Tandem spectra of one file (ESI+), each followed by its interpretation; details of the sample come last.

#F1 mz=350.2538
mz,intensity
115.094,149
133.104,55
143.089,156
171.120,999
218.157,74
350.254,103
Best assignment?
Candidate ion formulas, none certain: C21H36NOS+ (82% of fragment height). Retention 9.8 min.

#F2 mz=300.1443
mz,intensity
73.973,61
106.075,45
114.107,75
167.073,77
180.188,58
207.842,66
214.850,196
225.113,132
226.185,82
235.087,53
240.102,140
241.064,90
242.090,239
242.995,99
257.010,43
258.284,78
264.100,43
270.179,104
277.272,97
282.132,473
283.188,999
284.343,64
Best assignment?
Mass differences fit H2O to 282.132, C2H5NO2 to 225.113. Retention 10.1 min.

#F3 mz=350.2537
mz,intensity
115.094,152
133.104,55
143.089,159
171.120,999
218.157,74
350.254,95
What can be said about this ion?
Candidate ion formulas, none certain: C21H36NOS+ (81% of fragment height). Retention 10.2 min.

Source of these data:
Mass spectrometer: LTQ Velos ETD
Method: LC-MS/MS lipidomics, positive mode
Run type: blank
Study: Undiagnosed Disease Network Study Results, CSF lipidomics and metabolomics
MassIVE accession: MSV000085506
